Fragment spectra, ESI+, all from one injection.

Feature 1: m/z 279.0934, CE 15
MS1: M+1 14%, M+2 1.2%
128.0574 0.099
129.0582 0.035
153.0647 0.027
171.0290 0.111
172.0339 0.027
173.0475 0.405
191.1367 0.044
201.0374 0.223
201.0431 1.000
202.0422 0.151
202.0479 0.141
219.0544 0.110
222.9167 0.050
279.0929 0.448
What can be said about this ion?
Composition C18H16OP+; not identified further. A better scan would help confirm this. Much of the strong signal is not assigned to this ion. Observed at 4.1 min.

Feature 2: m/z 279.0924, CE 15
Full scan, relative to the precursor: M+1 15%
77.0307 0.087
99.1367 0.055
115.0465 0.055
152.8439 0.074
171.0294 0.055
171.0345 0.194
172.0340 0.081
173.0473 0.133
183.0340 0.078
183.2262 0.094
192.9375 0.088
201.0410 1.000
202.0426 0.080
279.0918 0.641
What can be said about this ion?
[M+H]+ of C18H15OP: Triphenylphosphine oxide, O=P(c1ccccc1)(c1ccccc1)c1ccccc1. Much of the strong signal is not assigned to this ion. Observed at 4.1 min.

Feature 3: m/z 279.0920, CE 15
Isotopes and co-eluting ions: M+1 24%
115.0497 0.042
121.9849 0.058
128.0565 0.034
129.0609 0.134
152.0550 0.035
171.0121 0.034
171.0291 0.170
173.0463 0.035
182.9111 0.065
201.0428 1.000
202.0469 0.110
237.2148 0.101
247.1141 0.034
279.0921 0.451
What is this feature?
[M+H]+ of C18H15OP, probably Triphenylphosphine oxide, O=P(c1ccccc1)(c1ccccc1)c1ccccc1. Much of the strong signal is not assigned to this ion. Observed at 4.1 min.

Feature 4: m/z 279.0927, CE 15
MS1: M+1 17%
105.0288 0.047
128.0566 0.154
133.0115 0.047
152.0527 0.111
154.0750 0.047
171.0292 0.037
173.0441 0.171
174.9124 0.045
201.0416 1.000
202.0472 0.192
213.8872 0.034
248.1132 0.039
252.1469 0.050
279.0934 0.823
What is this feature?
[M+H]+ of C18H15OP, probably Triphenylphosphine oxide, O=P(c1ccccc1)(c1ccccc1)c1ccccc1. Much of the strong signal is not assigned to this ion. Observed at 4.1 min.

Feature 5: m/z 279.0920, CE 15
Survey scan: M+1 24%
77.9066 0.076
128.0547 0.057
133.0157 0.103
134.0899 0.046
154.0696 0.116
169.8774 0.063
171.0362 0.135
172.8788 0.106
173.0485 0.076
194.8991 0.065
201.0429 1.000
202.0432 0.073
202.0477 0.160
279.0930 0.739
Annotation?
[M+H]+ of C18H15OP; best candidate, uncertain: Triphenylphosphine oxide, O=P(c1ccccc1)(c1ccccc1)c1ccccc1. Much of the strong signal is not assigned to this ion. Observed at 4.1 min.

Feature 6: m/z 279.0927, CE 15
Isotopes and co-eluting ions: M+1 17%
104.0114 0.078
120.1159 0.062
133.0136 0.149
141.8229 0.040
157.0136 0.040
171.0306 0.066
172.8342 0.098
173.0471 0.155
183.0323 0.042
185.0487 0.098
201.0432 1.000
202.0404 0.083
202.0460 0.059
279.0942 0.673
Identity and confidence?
[M+H]+ of C18H15OP, probably Triphenylphosphine oxide, O=P(c1ccccc1)(c1ccccc1)c1ccccc1. Class: Benzene and substituted derivatives. Estimated probability 0.71. Observed at 4.1 min.
Candidates for C18H15OP [M+H]+, with the chance of each: Triphenylphosphine oxide, O=P(c1ccccc1)(c1ccccc1)c1ccccc1 0.71 | not listed 0.29
Annotated peaks: 279.0942 C18H16OP+ precursor | 201.0432 C12H10OP+ (*P(=O)(c1ccccc1)c1ccccc1)

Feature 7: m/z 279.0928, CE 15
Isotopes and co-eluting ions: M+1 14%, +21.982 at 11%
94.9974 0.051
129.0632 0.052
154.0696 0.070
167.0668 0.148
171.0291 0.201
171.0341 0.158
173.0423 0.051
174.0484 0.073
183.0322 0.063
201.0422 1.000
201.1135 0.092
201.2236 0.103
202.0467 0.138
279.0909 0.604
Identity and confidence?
Composition C18H16OP+; not identified further. Much of the strong signal is not assigned to this ion. Observed at 4.1 min.

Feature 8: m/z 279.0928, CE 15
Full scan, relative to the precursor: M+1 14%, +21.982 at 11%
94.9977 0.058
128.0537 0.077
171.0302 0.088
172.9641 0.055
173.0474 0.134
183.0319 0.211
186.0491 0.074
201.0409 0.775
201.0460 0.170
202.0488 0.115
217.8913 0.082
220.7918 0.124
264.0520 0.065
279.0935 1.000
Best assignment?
Composition C18H16OP+; not identified further. A better scan would help confirm this. Much of the strong signal is not assigned to this ion. Observed at 4.1 min.

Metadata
Mass spectrometer: Waters SYNAPT G2-S
